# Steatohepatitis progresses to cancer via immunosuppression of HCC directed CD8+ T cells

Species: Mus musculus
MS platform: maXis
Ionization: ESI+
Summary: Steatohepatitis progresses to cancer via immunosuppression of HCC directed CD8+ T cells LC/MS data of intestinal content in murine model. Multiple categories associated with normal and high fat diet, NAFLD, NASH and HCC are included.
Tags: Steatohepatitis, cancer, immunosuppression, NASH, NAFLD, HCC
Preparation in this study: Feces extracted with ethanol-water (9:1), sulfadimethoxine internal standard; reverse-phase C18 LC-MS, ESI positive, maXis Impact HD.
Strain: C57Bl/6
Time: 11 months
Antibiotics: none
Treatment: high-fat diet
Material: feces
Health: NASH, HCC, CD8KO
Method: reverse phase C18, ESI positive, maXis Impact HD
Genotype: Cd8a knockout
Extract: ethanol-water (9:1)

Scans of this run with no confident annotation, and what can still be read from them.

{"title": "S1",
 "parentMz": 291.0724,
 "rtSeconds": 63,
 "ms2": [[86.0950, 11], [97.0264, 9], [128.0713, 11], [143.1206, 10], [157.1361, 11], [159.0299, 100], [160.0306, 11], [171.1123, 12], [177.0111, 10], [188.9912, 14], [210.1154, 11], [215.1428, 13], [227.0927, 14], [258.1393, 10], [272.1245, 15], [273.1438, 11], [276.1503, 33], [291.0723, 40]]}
The ion is C10H12N4NaO5+. Another ion of the same compound would help confirm this.

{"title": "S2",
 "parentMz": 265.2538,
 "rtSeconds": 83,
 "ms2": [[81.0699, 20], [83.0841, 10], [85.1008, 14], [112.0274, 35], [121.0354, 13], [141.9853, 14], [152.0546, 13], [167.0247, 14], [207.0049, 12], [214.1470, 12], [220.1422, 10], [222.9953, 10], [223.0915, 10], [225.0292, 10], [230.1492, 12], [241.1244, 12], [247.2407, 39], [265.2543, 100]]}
Low-mass fragments fit 85.1008 C6H13+, 83.0841 C6H11+.

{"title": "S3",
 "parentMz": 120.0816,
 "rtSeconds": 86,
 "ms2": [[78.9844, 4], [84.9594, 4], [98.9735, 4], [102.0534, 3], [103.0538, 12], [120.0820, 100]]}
Ion formula probably C8H10N+.

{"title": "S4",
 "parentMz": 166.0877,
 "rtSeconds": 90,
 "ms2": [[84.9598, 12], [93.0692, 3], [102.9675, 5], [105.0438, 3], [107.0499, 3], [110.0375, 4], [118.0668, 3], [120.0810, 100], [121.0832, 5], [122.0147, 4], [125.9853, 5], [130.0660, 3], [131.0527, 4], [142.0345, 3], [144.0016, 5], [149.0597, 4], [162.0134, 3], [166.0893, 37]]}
Best structure, with high confidence: Phenylalanine, NC(Cc1ccccc1)C(=O)O (C9H11NO2, [M+H]+). Class: Carboxylic acids and derivatives. A better scan would help confirm this.
Peak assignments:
- 120.0810 C8H10N+ phenylalanine immonium
- 149.0597 C9H9O2+ loss of NH3
Possible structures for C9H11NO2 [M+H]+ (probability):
- 92% Phenylalanine, NC(Cc1ccccc1)C(=O)O
- 8% other

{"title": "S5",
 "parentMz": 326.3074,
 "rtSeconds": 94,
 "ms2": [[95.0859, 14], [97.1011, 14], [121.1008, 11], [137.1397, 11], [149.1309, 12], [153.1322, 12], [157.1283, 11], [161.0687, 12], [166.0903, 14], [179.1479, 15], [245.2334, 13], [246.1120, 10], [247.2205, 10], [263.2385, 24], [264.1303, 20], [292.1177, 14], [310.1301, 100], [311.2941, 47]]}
Ion formula probably C20H40NO2+. Some main peaks are unassigned, so the spectrum may be mixed.

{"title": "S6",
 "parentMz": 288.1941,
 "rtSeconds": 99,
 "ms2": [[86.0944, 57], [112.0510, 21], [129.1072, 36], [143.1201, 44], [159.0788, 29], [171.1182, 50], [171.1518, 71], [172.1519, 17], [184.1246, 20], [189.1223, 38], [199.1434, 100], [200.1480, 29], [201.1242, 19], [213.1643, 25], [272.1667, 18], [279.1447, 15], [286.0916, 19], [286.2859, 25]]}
Ion formula probably C13H26N3O4+. A better scan would help confirm this. Some main peaks are unassigned, so the spectrum may be mixed.

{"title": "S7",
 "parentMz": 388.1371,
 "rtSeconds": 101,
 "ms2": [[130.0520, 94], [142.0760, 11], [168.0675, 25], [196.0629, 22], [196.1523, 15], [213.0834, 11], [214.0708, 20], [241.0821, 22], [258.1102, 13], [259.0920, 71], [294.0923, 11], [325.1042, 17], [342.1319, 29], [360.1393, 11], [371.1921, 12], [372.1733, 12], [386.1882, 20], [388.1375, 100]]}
Losses from the precursor: CO to 360.1393, CH2O2 to 342.1319, C5H7NO3 to 259.0920.

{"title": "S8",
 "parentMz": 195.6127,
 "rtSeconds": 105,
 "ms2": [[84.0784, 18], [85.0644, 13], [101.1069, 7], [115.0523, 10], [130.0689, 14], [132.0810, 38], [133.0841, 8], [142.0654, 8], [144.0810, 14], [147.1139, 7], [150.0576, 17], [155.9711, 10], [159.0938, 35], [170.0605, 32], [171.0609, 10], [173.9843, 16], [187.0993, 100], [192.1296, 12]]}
Not annotated.

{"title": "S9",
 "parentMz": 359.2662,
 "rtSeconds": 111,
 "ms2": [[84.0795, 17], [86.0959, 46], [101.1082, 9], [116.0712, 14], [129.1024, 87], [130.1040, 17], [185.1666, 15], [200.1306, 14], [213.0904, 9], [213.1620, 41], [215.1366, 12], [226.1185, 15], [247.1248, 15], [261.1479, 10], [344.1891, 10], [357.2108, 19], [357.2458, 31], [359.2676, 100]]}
Ranked ion formulas (unconfirmed): C17H35N4O4+ (score 0.09, explains 66%). Low-mass fragments fit 116.0712 C5H10NO2+, 101.1082 C5H13N2+, 86.0959 C5H12N+, 84.0795 C5H10N+. Possible markers: 86.0959 (leucine or isoleucine immonium), 84.0795 (lysine or pipecolate immonium).

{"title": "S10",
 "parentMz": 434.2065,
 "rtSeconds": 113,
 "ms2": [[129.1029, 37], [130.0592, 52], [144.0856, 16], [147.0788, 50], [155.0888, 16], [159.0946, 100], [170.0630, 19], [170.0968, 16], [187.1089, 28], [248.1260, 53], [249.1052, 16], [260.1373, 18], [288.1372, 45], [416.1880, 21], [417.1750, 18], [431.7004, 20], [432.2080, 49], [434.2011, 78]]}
Low-mass fragments fit 170.0968 C12H12N+.

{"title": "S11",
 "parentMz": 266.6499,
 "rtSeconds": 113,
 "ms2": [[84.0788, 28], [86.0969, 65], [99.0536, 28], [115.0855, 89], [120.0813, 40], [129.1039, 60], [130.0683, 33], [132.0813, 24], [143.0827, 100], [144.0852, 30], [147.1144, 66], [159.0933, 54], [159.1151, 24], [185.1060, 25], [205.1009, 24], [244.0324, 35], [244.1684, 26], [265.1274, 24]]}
No annotation.

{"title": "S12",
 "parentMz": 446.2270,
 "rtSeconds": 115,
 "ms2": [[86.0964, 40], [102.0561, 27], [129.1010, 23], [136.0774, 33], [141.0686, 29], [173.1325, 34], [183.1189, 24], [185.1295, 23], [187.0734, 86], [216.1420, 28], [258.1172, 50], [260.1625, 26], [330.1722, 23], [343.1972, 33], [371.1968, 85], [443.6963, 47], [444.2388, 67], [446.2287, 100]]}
Losses from the precursor: C2H5NO2 to 371.1968. Low-mass fragments fit 102.0561 C4H8NO2+, 86.0964 C5H12N+. Possible markers: 86.0964 (leucine or isoleucine immonium).

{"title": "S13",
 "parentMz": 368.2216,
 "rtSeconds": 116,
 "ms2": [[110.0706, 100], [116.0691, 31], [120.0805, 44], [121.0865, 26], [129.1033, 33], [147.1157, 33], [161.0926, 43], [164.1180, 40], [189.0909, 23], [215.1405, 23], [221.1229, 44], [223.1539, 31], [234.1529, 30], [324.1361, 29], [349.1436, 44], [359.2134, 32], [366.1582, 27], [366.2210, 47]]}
Low-mass fragments fit 116.0691 C5H10NO2+.

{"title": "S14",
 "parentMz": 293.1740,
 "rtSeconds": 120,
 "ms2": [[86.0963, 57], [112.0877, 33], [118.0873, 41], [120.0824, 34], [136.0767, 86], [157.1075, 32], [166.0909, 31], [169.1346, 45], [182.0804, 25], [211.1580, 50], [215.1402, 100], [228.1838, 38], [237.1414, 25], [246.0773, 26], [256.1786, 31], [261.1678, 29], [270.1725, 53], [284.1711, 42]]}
Low-mass fragments fit 118.0873 C5H12NO2+, 86.0963 C5H12N+. Possible markers: 86.0963 (leucine or isoleucine immonium).

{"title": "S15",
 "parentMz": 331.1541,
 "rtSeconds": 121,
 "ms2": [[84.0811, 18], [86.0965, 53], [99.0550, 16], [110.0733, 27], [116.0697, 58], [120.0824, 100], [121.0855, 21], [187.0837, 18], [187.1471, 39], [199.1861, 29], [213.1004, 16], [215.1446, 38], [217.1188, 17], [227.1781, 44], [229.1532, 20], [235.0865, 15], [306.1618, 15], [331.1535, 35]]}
Low-mass fragments fit 116.0697 C5H10NO2+, 86.0965 C5H12N+, 84.0811 C5H10N+. Possible markers: 86.0965 (leucine or isoleucine immonium), 84.0811 (lysine or pipecolate immonium).
